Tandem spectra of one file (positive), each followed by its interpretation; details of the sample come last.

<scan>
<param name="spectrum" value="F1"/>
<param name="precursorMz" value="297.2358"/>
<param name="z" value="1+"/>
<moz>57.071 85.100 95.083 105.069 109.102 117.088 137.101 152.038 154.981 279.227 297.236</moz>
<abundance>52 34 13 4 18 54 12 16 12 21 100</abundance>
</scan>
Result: Neutral losses: H2O to 279.227. Low-mass fragments fit 109.102 C8H13+, 85.100 C6H13+, 57.071 C4H9+. Formula: undetermined. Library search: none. tR 161 s.

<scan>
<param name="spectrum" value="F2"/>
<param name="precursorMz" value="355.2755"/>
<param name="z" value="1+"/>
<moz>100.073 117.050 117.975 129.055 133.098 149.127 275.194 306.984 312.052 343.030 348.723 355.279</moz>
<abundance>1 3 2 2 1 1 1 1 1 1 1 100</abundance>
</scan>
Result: Reads as siloxane background ion. A better scan would help confirm this. tR 163 s.

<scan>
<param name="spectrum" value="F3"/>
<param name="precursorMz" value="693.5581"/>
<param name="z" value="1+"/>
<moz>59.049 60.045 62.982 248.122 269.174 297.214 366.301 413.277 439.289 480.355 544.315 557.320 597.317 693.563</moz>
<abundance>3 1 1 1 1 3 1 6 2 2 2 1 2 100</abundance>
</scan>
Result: Low-mass fragments fit 60.045 C2H6NO+, 59.049 C3H7O+. Formula: undetermined. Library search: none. tR 165 s.

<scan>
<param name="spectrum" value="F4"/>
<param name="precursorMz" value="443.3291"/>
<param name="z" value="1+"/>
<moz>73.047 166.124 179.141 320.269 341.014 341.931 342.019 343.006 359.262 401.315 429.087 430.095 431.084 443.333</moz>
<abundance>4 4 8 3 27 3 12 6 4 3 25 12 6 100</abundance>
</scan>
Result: Reads as siloxane background ion. A better scan would help confirm this. tR 165 s.

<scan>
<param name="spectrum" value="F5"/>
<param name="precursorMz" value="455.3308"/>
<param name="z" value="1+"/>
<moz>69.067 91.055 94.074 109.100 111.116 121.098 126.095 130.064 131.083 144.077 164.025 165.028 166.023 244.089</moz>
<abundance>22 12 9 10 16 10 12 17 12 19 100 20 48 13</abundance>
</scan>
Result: Ion formula probably C24H48NaO6+. A better scan would help confirm this. tR 168 s.

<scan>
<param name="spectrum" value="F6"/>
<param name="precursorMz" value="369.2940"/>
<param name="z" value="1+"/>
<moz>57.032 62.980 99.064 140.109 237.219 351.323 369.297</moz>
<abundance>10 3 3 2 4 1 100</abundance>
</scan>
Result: Reads as siloxane background ion. A better scan would help confirm this. tR 173 s.

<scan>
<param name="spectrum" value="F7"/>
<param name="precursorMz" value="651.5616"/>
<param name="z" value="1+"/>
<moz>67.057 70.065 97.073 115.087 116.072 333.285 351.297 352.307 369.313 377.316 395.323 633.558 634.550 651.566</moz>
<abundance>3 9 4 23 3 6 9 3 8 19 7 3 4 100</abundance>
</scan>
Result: Fragments: 395.323 C23H43N2O3+, 377.316 C23H41N2O2+, 369.313 C21H41N2O3+, 351.297 C21H39N2O2+, 115.087 C5H11N2O+, 70.065 C4H8N+. Likely formula C39H74N2O5 ([M+H]+, ion C39H75N2O5+). Likely class: Carboxylic acids and derivatives. tR 174 s.
Possible structures for C39H74N2O5 [M+H]+ (probability): CCCCCCC=CCCCCCCCC(CC(=O)NC(CCCN)C(=O)O)OC(=O)CCCCCCCCCCCCCCC (in silico), p=0.13; CCCCCCCCC=CC(CCCCCCC(=O)NC(CCCN)C(=O)O)OC(=O)CCCCCCCCCCCCCCC, p=0.06; not listed, p=0.81

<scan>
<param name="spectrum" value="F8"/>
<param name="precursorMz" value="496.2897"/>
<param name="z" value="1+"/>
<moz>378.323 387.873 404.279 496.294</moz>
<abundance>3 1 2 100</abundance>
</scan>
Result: Ion formula probably C28H44NNaO3P+. Another ion of the same compound would help confirm this. tR 177 s.

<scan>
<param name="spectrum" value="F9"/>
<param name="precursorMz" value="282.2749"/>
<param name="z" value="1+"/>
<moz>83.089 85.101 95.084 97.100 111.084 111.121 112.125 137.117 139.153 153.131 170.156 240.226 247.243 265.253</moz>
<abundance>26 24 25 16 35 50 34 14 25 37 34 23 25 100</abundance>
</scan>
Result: Composition C18H36NO+; not identified further. A better scan would help confirm this. tR 181 s.

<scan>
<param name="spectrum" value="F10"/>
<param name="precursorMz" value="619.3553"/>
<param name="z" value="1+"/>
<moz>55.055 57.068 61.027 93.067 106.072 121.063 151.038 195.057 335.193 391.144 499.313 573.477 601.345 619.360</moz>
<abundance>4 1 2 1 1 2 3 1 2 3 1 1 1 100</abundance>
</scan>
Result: Neutral losses: H2O to 601.345. Low-mass fragments fit 61.027 C2H5O2+, 57.068 C4H9+, 55.055 C4H7+. Formula: undetermined. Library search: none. tR 183 s.

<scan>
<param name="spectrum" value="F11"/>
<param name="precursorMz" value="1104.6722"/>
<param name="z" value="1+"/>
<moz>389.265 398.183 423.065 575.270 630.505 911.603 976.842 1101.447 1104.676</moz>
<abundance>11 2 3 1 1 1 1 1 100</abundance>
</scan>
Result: Ion formula probably C54H95N7NaO15+. Another ion of the same compound would help confirm this. tR 188 s.

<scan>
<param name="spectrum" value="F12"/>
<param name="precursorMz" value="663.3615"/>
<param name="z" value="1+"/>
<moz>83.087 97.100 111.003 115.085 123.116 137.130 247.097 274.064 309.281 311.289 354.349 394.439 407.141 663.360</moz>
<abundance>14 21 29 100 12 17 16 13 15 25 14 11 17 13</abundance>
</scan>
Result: Low-mass fragments fit 115.085 C5H11N2O+, 97.100 C7H13+, 83.087 C6H11+. Formula: undetermined. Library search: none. tR 190 s.

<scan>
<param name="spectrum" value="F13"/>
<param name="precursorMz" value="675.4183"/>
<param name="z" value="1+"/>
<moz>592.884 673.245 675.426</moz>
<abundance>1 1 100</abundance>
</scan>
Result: Ion formula probably C40H60NaO7+. A better scan would help confirm this. tR 193 s.

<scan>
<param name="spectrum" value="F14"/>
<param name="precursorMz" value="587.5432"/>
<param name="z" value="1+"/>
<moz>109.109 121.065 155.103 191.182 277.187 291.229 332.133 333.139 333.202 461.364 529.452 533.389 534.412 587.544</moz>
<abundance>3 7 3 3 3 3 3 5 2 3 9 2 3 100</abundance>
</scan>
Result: Composition C36H72N2NaO2+; not identified further. Another ion of the same compound would help confirm this. tR 193 s.

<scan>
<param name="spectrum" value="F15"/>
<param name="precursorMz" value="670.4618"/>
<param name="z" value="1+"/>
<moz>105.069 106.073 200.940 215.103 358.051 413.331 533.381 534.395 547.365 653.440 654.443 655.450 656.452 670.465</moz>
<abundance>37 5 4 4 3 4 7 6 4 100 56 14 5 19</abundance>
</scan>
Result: Neutral losses: NH3 to 653.440. Likely formula C40H60O7 ([M+NH4]+, ion C40H64NO7+). A better scan would help confirm this. tR 195 s.
Possible structures for C40H60O7 [M+NH4]+ (probability): CCCCCCCCCCCCCCCCCC(=O)OCC(O)C1OC(c2ccc(C)cc2)OC2COC(c3ccc(C)cc3)OC21, p=0.31; not listed, p=0.69

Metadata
Organism: Antarctic bacteria
Acquired on: Agilent QTOF
Preparation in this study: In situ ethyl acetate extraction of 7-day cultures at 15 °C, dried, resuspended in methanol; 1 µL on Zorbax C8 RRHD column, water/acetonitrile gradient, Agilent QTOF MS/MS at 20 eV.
Treatment: untreated control
Medium: YEME
Title: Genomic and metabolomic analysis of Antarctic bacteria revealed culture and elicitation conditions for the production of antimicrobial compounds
Tags: Metabolome, Antarctic, Bacteria
